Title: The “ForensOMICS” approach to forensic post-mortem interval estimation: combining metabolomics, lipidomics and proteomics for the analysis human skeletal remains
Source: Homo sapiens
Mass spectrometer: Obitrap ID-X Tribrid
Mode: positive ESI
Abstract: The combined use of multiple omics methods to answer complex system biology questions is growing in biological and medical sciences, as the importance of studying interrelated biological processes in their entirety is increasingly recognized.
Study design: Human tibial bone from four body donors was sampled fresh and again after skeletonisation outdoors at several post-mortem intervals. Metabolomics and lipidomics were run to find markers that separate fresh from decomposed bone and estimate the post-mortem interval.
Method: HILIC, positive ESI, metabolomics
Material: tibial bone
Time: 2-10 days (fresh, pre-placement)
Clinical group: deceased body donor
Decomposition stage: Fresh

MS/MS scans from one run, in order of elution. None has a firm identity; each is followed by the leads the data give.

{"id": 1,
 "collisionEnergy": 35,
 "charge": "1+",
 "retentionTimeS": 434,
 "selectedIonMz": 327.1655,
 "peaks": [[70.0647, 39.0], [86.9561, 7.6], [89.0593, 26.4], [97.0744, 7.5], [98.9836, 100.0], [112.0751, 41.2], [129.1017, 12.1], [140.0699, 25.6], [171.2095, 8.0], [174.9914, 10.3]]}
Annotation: Formula: undetermined. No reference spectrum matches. The spectrum may be mixed.

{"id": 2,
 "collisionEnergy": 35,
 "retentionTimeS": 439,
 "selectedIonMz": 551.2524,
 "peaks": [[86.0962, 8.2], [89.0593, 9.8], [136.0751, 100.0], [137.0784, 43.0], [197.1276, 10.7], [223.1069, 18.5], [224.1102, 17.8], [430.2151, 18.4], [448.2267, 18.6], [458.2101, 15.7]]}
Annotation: Ion C25H36N5O9+, likely [M+H]+ of C25H35N5O9; structure open. Likely class: Polypeptides. What was isolated is the M+1 isotope of that ion. (p = 0.85)

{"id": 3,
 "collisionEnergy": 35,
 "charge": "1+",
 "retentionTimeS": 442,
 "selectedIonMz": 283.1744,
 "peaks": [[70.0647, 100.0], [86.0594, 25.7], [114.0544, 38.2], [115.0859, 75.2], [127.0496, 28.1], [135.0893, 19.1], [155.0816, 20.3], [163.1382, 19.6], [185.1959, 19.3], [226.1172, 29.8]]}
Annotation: Formula: undetermined. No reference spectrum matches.

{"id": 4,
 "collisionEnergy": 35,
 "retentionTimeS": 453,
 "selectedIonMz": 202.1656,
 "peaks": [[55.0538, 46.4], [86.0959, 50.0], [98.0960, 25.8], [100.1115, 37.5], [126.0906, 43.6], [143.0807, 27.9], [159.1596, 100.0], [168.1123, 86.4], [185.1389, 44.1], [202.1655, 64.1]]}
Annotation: Ion C8H20N5O+, likely [M+H]+ of C8H19N5O; structure open. Likely class: Organic carbonic acids and derivatives. (p = 0.87).
Structure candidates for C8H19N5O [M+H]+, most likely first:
NC(=O)NCCCCCCN=C(N)N (in silico): 0.17
not listed: 0.83
Peaks:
55.0538 = C4H7+
86.0959 = C5H12N+
98.0960 = C6H12N+
100.1115 = C6H14N+
159.1596 = C7H19N4+ (loss of HNCO)
185.1389 = C8H17N4O+ (loss of NH3)
202.1655 = C8H20N5O+ (precursor)

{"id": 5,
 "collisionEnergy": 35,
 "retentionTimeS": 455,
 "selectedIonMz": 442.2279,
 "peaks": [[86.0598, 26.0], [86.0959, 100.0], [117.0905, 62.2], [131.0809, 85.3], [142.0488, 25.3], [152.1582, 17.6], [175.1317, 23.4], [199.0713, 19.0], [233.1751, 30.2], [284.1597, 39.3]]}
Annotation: Formula: undetermined. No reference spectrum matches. The spectrum may be mixed.

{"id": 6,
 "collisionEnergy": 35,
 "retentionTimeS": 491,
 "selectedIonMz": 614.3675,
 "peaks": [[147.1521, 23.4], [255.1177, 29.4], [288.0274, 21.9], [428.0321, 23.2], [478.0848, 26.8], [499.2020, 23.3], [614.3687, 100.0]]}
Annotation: Tentative composition C36H48N5O4+. The spectrum may be mixed.

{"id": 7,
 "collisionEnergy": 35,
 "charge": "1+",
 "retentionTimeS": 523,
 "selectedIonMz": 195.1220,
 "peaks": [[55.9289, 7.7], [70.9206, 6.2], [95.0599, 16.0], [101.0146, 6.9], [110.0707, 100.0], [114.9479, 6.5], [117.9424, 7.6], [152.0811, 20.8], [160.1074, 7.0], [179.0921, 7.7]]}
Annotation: Formula: undetermined. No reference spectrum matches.

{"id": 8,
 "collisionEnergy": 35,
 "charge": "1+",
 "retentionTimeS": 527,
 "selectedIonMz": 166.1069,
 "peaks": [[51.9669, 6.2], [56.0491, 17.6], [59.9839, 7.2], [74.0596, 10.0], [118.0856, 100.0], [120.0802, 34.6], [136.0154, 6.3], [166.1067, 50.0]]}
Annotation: [M+H]+ of C6H15NO4; best candidate, uncertain: 2-hydroxy-N,N-bis(2-hydroxyethyl)ethanamine oxide, [O-][N+](CCO)(CCO)CCO. Likely class: Organonitrogen compounds. (p = 0.61).
Structure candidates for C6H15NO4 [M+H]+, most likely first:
2-hydroxy-N,N-bis(2-hydroxyethyl)ethanamine oxide, [O-][N+](CCO)(CCO)CCO: 0.61
not listed: 0.39
Peaks:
56.0491 = C3H6N+
74.0596 = C3H8NO+ (loss of C3H8O3)
118.0856 = C5H12NO2+ (loss of CH4O2)
166.1067 = C6H16NO4+ (precursor)

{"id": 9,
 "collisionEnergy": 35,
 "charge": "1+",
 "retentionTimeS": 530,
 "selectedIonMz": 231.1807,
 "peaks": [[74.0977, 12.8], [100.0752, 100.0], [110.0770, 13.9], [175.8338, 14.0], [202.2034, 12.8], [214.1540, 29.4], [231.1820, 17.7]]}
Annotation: Tentative composition C10H23N4O2+. (p = 0.89).
Peaks:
100.0752 = C5H10NO+
214.1540 = C10H20N3O2+ (loss of NH3)
231.1820 = C10H23N4O2+ (precursor)

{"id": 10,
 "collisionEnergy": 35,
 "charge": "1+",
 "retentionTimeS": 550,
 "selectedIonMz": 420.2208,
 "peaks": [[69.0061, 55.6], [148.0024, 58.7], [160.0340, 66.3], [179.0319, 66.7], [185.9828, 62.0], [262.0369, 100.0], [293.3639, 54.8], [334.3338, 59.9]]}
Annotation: Composition C18H31N5NaO5+; not identified further. This ion alone may not settle the call. Much of the strong signal is not assigned to this ion.

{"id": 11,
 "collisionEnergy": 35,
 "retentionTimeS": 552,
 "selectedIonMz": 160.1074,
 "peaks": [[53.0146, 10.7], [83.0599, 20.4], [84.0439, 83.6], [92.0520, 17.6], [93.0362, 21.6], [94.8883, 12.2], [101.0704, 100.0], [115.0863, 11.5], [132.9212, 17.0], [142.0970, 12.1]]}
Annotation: Ion C6H14N3O2+, likely [M+H]+ of C6H13N3O2; structure open. Likely class: Carboxylic acids and derivatives. (p = 0.80) The spectrum may be mixed.
Peaks:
83.0599 = C4H7N2+ (loss of C2H7NO2)
84.0439 = C4H6NO+ (loss of C2H8N2O)
101.0704 = C4H9N2O+ (loss of C2H5NO)
115.0863 = C5H11N2O+ (loss of CH3NO)
142.0970 = C6H12N3O+ (loss of H2O)

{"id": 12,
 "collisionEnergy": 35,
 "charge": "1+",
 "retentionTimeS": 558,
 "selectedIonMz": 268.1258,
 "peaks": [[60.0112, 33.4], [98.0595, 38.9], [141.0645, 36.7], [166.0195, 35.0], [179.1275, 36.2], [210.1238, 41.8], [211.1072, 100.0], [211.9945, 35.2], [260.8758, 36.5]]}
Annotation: Tentative composition C10H19N3NaO4+. This ion alone may not settle the call. (p = 0.73).
Peaks:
98.0595 = C5H8NO+
141.0645 = C6H9N2O2+
179.1275 = C8H19O4+ (loss of C2N3Na)
211.1072 = C10H15N2O3+ (loss of H4NNaO)

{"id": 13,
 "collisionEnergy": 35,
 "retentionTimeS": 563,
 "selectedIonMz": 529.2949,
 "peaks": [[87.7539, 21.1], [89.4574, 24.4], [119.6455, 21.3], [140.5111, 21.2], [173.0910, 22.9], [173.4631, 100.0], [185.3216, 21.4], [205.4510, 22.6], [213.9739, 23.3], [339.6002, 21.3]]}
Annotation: Tentative composition C23H41N6O8+. A better scan would help confirm this. Much of the strong signal is not assigned to this ion.

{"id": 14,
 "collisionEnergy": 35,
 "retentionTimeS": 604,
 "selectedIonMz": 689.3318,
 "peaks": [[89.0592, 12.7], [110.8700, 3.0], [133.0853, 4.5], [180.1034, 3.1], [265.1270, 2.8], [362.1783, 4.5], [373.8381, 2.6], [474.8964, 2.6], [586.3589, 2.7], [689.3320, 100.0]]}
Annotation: Formula candidates: C35H56NaO8P2+ (score 0.21, explains 60%). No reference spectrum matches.

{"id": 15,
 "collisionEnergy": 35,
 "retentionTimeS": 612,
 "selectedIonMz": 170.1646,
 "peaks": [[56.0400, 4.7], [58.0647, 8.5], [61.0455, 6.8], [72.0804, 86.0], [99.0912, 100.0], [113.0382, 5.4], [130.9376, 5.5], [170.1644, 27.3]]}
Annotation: Ion C9H20N3+, likely [M+H]+ of C9H19N3; structure open. (p = 0.86).
Peaks:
58.0647 = C3H8N+
72.0804 = C4H10N+ (loss of C5H10N2)
99.0912 = C5H11N2+ (loss of C4H9N)
170.1644 = C9H20N3+ (precursor)

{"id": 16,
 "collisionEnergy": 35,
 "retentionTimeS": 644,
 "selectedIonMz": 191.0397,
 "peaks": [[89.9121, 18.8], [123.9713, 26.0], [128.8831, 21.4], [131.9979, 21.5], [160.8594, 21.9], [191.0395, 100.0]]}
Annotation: Likely inorganic or metal-containing ion. (p = 0.65)

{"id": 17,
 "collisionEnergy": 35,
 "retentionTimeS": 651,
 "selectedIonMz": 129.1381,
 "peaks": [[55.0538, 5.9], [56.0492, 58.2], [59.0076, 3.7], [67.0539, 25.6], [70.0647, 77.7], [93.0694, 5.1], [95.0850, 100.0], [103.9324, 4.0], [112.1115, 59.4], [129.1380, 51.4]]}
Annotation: Ion C7H17N2+, likely [M+H]+ of C7H16N2; structure open. Likely class: Organonitrogen compounds. (p = 0.94).
Structure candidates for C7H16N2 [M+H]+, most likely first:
cycloheptane-1,2-diamine, NC1CCCCCC1N: 0.28
not listed: 0.72
Peaks:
55.0538 = C4H7+ (loss of C3H10N2)
56.0492 = C3H6N+ (loss of C4H11N)
67.0539 = C5H7+ (loss of C2H10N2)
70.0647 = C4H8N+ (loss of C3H9N)
112.1115 = C7H14N+ (loss of NH3)
129.1380 = C7H17N2+ (precursor)

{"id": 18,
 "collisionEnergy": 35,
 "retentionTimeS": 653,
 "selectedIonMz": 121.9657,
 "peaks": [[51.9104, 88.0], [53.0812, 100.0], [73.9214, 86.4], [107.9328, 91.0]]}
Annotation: Likely inorganic or metal-containing ion. (p = 0.65)

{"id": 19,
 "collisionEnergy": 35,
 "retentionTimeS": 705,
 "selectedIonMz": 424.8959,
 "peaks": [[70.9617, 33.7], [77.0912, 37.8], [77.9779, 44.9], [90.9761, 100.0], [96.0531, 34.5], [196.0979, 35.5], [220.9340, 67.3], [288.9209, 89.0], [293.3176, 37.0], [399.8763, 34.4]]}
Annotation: Likely inorganic or metal-containing ion. (p = 0.65) The spectrum may be mixed.

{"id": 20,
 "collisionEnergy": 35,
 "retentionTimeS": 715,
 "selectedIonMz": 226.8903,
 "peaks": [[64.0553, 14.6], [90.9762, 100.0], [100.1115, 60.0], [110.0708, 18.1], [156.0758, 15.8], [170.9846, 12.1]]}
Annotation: Formula: undetermined. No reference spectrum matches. The spectrum may be mixed.

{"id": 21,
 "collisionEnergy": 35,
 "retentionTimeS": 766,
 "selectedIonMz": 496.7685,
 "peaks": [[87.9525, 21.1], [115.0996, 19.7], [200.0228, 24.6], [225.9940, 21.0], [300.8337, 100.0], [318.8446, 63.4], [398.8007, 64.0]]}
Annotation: Likely inorganic or metal-containing ion. (p = 0.65)

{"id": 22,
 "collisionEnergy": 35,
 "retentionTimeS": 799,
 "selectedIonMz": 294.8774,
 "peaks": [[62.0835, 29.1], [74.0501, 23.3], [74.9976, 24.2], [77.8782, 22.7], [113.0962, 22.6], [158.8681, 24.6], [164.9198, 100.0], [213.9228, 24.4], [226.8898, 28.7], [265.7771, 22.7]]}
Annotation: Likely inorganic or metal-containing ion. (p = 0.65) The spectrum may be mixed.

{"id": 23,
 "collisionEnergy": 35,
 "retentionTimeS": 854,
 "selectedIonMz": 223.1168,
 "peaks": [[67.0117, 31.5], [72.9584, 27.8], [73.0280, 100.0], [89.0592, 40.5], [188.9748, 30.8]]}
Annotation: Tentative composition C9H19O6+. (p = 0.89) The spectrum may be mixed.
Peaks:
73.0280 = C3H5O2+
89.0592 = C4H9O2+
